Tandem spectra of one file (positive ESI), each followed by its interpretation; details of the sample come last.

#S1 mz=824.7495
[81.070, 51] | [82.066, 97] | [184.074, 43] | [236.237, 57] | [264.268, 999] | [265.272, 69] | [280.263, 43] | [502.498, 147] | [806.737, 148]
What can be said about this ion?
Small ions: 82.066 C5H8N+, 81.070 C6H9+. Elutes at 17.3 min.

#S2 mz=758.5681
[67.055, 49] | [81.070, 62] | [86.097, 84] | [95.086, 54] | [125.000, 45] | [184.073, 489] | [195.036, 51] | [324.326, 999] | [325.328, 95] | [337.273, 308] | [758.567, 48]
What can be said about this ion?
The ion is C42H81NO8P+. Elutes at 17.5 min.

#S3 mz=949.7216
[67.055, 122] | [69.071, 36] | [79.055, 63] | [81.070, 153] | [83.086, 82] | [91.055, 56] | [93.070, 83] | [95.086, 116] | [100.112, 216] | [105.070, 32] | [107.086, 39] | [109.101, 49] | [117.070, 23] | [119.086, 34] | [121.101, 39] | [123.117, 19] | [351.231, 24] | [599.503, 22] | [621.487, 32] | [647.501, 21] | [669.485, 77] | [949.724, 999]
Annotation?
Ion formula probably C61H98NaO6+. Estimated probability 0.90. Elutes at 17.7 min.

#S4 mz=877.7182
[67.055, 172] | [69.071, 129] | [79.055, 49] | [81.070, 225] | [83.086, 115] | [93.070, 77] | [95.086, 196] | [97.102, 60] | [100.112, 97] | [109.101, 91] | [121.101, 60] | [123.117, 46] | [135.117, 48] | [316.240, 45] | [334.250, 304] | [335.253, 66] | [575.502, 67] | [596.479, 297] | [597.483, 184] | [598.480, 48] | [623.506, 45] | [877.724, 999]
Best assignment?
Ion formula probably C55H96NaO6+. Elutes at 18.2 min.

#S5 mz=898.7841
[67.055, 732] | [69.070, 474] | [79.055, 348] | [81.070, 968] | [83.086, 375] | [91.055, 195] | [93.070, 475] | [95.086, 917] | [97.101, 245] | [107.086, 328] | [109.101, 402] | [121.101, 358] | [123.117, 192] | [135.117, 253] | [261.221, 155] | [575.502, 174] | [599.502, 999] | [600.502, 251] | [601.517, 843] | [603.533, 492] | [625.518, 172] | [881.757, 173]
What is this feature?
The ion is C57H104NO6+. Estimated probability 1.00. Elutes at 18.4 min.

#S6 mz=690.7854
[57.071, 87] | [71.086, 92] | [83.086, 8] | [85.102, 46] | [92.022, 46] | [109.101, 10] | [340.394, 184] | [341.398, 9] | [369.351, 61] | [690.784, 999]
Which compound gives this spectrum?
Ion formula probably C48H100N+. Estimated probability 0.82. Elutes at 19.4 min.

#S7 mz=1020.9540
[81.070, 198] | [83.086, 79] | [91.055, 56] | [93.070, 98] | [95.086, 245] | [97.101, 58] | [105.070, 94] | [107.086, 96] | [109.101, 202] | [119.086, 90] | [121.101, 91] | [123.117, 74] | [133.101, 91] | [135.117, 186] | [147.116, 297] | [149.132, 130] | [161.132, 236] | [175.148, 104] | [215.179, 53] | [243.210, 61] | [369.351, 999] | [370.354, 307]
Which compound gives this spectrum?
Small ions: 135.117 C10H15+, 109.101 C8H13+, 95.086 C7H11+, 93.070 C7H9+, 81.070 C6H9+. Elutes at 19.4 min.

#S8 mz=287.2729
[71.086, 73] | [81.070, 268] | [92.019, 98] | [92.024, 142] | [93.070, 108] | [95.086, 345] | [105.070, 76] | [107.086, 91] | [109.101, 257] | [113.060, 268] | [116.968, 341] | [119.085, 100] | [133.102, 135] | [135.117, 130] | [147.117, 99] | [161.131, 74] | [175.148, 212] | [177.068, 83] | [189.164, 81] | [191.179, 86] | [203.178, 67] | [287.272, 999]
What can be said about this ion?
Small ions: 135.117 C10H15+, 133.102 C10H13+, 109.101 C8H13+, 95.086 C7H11+, 81.070 C6H9+. Elutes at 19.5 min.

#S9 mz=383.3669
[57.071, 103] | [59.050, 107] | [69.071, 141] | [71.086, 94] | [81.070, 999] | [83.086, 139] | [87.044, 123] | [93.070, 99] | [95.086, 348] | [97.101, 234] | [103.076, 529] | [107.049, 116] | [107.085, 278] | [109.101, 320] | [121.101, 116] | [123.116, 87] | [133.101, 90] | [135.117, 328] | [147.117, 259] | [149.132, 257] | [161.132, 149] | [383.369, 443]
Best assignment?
The ion is C28H47+. A better scan would help confirm this. Estimated probability 0.96. Elutes at 19.6 min.
Ranked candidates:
  Campesterol, CC(C)C(C)CCC(C)C1CCC2C3CC=C4CC(O)CCC4(C)C3CCC12C as [M+H-H2O]+, p=0.23
  6alpha-hydroxycampestanol, CC(C)C(C)CCC(C)C1CCC2C3CC(O)C4CC(O)CCC4(C)C3CCC12C as [M+H-2H2O]+, p=0.03
  something else, p=0.74

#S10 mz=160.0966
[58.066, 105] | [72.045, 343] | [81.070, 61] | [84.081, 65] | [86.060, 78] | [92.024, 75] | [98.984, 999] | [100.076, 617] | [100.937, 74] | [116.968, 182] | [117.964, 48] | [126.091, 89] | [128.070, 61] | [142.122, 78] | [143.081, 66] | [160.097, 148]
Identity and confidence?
Likely formula C7H13NO3 ([M+H]+, ion C7H14NO3+). Elutes at 20.0 min.

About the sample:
Source: Homo sapiens
Acquired on: Q-Exactive MS
Study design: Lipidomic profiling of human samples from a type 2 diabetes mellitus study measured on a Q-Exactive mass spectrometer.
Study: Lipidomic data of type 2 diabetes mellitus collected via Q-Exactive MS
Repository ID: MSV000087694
